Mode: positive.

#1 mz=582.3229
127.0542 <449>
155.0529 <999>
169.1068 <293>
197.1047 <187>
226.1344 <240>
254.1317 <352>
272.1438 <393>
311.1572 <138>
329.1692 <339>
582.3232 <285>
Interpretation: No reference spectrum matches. No confident formula. Small ions: 127.0542 C10H7+. It comes off at 2.4 min.

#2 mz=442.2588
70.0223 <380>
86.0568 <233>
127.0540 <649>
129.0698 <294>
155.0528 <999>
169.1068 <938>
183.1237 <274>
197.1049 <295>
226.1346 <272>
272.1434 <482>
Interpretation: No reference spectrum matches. No confident formula. Small ions: 127.0540 C10H7+. It comes off at 2.4 min.

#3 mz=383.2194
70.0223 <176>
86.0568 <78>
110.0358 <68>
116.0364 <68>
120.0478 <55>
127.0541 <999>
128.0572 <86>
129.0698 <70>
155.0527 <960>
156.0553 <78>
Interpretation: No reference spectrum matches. No confident formula. Small ions: 127.0541 C10H7+. It comes off at 2.5 min.

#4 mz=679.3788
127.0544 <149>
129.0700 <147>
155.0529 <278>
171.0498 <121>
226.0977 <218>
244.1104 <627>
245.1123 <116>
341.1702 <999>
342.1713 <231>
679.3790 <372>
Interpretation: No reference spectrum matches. No confident formula. Small ions: 127.0544 C10H7+. It comes off at 2.5 min.

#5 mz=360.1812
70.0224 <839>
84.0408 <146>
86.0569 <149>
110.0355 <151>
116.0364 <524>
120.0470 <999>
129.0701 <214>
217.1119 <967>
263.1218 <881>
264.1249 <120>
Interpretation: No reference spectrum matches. No confident formula. It comes off at 2.5 min.

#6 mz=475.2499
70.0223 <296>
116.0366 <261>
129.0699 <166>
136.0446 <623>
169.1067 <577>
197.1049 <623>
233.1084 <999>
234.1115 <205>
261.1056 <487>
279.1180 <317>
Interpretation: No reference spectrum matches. No confident formula. It comes off at 2.5 min.

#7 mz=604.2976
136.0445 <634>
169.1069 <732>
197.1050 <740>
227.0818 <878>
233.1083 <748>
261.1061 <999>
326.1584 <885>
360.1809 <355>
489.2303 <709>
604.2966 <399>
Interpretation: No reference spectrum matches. No confident formula. It comes off at 2.6 min.

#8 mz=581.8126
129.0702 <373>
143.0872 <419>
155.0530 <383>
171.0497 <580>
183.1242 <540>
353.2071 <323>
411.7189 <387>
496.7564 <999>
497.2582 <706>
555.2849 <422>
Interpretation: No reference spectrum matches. No confident formula. It comes off at 2.6 min.

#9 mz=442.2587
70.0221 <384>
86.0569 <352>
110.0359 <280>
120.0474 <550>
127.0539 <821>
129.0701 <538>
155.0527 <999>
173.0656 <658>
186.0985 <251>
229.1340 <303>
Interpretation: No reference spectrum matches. No confident formula. Small ions: 127.0539 C10H7+. It comes off at 2.6 min.

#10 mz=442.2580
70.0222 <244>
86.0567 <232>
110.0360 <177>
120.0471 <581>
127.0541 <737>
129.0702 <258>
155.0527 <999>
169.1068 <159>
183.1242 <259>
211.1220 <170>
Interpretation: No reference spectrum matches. No confident formula. Small ions: 127.0541 C10H7+. It comes off at 2.6 min.

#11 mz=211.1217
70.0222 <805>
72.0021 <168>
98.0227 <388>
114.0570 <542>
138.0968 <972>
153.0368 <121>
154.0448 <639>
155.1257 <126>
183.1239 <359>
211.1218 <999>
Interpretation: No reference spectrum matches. No confident formula. It comes off at 2.6 min.

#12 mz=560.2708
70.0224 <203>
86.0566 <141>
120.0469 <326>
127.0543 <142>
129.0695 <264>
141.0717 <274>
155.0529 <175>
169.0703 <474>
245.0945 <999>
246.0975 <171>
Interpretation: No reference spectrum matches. No confident formula. Small ions: 127.0543 C10H7+. It comes off at 2.6 min.

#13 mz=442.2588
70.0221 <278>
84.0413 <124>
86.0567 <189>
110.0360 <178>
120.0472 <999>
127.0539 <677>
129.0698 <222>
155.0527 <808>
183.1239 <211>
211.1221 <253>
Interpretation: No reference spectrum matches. No confident formula. Small ions: 127.0539 C10H7+. It comes off at 2.6 min.

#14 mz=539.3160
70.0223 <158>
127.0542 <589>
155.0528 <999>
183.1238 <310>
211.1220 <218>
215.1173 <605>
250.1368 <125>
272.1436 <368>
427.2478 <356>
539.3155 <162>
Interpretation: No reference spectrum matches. No confident formula. Small ions: 127.0542 C10H7+. It comes off at 2.7 min.

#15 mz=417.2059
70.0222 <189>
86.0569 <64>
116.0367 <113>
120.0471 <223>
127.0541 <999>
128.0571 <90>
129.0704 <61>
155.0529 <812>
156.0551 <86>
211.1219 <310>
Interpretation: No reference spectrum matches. No confident formula. Small ions: 127.0541 C10H7+. It comes off at 2.7 min.

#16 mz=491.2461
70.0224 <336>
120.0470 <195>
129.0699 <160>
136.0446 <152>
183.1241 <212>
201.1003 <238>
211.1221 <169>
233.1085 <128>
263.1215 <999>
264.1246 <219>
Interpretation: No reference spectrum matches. No confident formula. It comes off at 2.7 min.

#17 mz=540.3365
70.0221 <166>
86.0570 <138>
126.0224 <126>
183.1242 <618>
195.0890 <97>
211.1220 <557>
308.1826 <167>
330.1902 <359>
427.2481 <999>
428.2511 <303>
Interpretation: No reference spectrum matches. No confident formula. It comes off at 2.9 min.

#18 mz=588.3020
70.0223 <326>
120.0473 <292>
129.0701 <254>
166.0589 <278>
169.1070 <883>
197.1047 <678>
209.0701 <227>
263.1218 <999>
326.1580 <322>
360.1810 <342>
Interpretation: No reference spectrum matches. No confident formula. It comes off at 2.9 min.

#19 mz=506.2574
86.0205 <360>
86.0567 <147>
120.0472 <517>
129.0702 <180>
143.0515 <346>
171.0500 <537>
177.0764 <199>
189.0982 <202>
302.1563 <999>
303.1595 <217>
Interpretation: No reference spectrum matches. No confident formula. It comes off at 2.9 min.

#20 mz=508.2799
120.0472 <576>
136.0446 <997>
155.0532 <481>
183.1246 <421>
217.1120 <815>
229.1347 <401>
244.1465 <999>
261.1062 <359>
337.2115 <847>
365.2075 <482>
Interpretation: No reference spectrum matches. No confident formula. It comes off at 3.0 min.

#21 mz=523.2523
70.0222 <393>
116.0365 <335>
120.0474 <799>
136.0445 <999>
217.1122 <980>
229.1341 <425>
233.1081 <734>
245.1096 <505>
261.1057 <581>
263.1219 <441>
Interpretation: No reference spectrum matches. No confident formula. It comes off at 3.0 min.

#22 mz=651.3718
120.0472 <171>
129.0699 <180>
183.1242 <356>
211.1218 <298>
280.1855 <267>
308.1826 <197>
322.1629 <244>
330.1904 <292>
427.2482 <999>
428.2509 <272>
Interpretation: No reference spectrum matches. No confident formula. It comes off at 3.2 min.

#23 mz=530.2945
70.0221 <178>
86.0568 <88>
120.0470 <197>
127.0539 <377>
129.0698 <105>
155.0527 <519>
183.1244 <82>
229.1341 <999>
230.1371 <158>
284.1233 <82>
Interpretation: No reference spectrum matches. No confident formula. Small ions: 127.0539 C10H7+. It comes off at 3.2 min.

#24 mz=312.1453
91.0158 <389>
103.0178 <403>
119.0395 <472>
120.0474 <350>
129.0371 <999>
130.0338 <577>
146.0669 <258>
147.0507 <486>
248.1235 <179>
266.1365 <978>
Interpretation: Ion formula probably C15H22NO6+. This scan alone may not settle the call. Some main peaks are unassigned, so the spectrum may be mixed. It comes off at 3.3 min.

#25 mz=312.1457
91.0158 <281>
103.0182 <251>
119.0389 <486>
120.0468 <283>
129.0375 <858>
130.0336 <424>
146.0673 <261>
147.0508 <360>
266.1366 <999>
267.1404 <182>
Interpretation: Ion formula probably C15H22NO6+. This scan alone may not settle the call. Some main peaks are unassigned, so the spectrum may be mixed. It comes off at 3.4 min.

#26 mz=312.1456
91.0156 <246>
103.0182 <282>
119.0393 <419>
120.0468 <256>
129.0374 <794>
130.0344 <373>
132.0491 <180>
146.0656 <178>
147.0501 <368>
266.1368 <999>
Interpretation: Ion formula probably C15H22NO6+. This scan alone may not settle the call. Some main peaks are unassigned, so the spectrum may be mixed. It comes off at 3.4 min.

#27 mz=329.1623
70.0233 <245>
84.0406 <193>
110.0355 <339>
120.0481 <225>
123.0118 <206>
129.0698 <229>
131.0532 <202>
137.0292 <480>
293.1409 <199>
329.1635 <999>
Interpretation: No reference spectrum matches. No confident formula. Losses from the precursor: 2 H2O to 293.1409. It comes off at 3.6 min.

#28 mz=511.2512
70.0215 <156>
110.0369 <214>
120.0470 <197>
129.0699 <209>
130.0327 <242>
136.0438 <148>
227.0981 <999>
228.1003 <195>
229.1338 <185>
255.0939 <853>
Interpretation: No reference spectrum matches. No confident formula. It comes off at 3.6 min.

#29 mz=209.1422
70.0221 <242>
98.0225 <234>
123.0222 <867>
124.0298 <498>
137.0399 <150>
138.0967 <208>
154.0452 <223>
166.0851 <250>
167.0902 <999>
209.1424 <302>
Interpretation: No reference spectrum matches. No confident formula. It comes off at 3.8 min.

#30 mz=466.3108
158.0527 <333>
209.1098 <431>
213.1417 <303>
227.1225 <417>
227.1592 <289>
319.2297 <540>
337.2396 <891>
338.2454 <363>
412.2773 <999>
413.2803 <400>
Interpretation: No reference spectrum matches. No confident formula. Losses from the precursor: 3 H2O to 412.2773. It comes off at 3.8 min.

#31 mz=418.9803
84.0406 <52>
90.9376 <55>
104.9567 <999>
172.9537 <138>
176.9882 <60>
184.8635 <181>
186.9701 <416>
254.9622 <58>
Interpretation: Likely inorganic or metal-containing ion. (p = 0.80). It comes off at 6.4 min.

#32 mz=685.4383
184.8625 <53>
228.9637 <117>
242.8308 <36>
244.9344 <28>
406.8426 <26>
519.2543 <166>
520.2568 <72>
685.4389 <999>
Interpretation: Ion formula C42H63NaO4P+; adduct and structure open. This ion alone may not settle the call. It comes off at 6.4 min.

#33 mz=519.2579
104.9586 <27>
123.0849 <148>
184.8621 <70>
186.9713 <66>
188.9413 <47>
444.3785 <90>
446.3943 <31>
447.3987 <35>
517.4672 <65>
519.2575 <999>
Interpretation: Ion formula probably C27H34F3N4O3+. This scan alone may not settle the call. It comes off at 6.5 min.

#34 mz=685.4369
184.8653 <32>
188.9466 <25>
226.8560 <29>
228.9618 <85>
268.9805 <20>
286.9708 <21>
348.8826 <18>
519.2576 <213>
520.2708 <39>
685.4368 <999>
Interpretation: Ion formula C42H63NaO4P+; adduct and structure open. This ion alone may not settle the call. It comes off at 6.5 min.

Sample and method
Source: Paenibacillus
Mass spectrometer: impact HD
Time: 96 h
Treatment: coffee extract
Medium: Nutrient Broth
Material: bacterial culture extract
Project: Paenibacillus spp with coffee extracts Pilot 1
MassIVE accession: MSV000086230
